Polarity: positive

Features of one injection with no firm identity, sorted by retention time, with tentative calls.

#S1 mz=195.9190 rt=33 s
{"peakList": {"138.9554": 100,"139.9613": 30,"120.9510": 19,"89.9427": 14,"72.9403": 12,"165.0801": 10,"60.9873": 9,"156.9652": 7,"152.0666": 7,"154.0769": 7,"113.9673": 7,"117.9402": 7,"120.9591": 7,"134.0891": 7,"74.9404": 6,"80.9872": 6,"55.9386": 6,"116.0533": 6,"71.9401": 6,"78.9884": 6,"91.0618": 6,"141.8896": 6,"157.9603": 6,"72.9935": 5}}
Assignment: Reads as inorganic or metal-containing ion. (p = 0.65)

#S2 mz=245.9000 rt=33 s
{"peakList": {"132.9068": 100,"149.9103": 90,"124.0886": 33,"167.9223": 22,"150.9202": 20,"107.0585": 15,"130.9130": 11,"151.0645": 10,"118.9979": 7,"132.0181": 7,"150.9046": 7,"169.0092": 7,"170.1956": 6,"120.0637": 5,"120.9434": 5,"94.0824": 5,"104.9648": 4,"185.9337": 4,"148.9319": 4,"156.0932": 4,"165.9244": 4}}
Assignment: Reads as inorganic or metal-containing ion. (p = 0.80)

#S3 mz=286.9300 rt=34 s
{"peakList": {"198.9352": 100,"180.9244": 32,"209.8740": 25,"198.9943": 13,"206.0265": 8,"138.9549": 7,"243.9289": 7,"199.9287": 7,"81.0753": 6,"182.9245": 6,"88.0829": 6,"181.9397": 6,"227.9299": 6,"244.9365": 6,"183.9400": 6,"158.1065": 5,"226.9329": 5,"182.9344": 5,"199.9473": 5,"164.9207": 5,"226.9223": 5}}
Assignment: Reads as inorganic or metal-containing ion. (p = 0.65)

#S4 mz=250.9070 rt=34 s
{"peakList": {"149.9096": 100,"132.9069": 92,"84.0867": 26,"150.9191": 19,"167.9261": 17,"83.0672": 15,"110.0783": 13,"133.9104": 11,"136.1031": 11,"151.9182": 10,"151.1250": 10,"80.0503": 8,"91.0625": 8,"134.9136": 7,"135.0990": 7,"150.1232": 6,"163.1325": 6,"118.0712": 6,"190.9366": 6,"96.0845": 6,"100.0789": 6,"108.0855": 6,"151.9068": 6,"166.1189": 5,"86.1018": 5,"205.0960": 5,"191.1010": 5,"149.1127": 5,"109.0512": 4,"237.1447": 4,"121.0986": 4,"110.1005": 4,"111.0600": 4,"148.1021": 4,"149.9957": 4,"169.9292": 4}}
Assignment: Reads as inorganic or metal-containing ion. A better scan would help confirm this. (p = 0.77)

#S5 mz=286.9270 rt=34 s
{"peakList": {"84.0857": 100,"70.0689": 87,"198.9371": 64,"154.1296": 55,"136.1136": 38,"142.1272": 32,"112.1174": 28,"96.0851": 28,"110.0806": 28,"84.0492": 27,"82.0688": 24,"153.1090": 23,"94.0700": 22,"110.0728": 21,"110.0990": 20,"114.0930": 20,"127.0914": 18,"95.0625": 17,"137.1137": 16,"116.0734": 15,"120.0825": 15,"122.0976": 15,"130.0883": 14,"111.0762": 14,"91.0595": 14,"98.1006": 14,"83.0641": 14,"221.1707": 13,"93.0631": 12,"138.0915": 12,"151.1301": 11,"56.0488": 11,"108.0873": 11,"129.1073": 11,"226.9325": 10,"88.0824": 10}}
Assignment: Reads as inorganic or metal-containing ion. A better scan would help confirm this. (p = 0.73)

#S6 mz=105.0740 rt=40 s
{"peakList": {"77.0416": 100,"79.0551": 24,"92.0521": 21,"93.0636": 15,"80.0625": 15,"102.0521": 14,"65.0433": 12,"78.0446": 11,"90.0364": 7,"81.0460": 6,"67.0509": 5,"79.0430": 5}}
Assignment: Best ion formula, uncertain: C5H13S+.

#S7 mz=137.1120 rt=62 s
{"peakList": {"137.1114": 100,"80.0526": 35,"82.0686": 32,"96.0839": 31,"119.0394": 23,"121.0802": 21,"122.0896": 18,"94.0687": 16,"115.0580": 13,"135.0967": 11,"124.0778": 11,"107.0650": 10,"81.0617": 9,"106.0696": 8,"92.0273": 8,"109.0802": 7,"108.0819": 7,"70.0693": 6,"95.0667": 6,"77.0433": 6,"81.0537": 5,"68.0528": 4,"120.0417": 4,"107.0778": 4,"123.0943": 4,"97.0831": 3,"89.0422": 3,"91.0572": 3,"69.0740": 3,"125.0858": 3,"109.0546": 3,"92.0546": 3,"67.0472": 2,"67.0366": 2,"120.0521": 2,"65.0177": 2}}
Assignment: Best ion formula, uncertain: C5H17N2S+. Another ion of the same compound would help confirm this.

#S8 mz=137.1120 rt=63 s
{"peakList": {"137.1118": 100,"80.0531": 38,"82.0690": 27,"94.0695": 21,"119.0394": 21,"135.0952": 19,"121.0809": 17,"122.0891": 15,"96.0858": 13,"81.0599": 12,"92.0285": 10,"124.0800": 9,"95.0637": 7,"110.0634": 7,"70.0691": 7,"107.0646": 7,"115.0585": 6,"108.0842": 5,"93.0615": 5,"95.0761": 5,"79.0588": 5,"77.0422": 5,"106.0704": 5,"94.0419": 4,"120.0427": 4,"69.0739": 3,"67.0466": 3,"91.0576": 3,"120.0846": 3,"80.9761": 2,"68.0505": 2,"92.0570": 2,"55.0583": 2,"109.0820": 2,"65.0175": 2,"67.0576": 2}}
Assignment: Best ion formula, uncertain: C5H17N2S+. Another ion of the same compound would help confirm this.

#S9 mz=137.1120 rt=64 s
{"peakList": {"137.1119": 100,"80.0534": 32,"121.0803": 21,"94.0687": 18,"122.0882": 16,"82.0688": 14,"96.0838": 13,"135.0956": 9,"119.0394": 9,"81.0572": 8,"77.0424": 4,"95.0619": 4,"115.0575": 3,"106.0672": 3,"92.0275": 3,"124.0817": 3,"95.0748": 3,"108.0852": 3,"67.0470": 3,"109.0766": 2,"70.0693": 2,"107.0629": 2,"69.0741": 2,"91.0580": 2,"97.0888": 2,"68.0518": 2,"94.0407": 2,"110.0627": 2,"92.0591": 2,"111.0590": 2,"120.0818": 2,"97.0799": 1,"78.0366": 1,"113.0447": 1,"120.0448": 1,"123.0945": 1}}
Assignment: Best ion formula, uncertain: C5H17N2S+. Another ion of the same compound would help confirm this.

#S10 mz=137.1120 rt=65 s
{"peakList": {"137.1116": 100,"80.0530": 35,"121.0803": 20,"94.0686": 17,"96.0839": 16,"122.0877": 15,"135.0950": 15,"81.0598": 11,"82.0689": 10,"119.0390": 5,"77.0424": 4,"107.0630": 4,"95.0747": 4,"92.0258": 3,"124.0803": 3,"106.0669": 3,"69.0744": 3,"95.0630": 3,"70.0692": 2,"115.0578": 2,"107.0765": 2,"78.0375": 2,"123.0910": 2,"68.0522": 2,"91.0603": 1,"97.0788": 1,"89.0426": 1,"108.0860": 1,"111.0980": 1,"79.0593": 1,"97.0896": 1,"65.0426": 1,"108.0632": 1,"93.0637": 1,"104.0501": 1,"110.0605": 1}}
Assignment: Best ion formula, uncertain: C5H17N2S+. Another ion of the same compound would help confirm this.

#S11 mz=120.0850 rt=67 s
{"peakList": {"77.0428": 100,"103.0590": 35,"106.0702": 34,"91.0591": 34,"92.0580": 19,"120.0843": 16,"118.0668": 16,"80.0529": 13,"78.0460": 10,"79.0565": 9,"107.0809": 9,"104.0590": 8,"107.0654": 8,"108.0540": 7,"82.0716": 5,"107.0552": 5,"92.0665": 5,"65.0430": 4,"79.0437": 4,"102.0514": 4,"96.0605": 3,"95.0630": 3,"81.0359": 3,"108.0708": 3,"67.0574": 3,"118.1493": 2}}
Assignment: Ion formula C5H14NS+; adduct and structure open. A better scan would help confirm this.

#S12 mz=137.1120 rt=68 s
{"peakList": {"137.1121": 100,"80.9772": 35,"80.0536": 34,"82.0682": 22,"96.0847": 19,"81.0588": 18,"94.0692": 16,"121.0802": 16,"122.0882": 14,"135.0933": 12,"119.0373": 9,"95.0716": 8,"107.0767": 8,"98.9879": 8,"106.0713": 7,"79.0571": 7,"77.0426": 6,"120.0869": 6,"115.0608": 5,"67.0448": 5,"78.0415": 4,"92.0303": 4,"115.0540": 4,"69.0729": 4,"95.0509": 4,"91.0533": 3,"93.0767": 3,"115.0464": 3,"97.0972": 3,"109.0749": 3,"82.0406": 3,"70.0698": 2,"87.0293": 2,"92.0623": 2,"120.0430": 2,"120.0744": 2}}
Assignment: Best ion formula, uncertain: C5H17N2S+. Another ion of the same compound would help confirm this.

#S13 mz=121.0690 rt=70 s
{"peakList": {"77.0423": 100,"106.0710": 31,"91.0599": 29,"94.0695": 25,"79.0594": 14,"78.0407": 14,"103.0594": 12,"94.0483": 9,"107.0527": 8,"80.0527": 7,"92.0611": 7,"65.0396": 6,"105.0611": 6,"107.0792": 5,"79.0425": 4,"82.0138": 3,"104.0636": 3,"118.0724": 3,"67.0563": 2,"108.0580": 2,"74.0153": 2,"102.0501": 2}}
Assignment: Best ion formula, uncertain: C5H13OS+. Another ion of the same compound would help confirm this.

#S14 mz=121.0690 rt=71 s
{"peakList": {"77.0420": [100, "C3H9S+ (loss of C2H4O)"],"91.0572": [42, "C4H11S+ (loss of CH2O)"],"106.0682": 22,"78.0483": 16,"103.0604": 11,"107.0551": 9,"104.0552": 8,"94.0416": 7,"80.0538": 7,"65.0418": 6,"92.0572": 6,"94.0727": 5,"93.0644": 4,"78.0338": 3,"79.0591": 3,"82.0554": 3,"95.0511": 2,"77.0211": 2,"109.0961": 2,"119.0670": 2,"94.0554": 2}}
Assignment: Best ion formula, uncertain: C5H13OS+. Another ion of the same compound would help confirm this. (p = 0.65)

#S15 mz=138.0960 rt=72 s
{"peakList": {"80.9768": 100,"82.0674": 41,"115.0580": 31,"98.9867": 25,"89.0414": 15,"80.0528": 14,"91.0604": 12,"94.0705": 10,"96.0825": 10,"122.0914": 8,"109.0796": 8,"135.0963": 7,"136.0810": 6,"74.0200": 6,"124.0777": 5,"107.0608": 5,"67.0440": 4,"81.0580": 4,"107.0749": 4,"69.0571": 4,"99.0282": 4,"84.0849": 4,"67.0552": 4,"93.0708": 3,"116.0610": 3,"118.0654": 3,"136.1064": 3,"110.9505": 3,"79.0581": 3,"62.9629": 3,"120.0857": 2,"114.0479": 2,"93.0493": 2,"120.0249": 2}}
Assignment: Best ion formula, uncertain: C5H16NOS+. Another ion of the same compound would help confirm this. Much of the strong signal is not assigned to this ion.

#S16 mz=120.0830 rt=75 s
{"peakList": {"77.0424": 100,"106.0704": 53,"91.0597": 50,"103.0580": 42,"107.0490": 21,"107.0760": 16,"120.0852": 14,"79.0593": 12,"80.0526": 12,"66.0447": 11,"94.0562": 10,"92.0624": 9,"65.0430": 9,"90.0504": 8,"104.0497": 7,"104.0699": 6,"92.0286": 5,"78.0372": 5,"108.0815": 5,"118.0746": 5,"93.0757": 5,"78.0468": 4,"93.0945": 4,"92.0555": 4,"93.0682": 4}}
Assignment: Ion formula C5H14NS+; adduct and structure open.
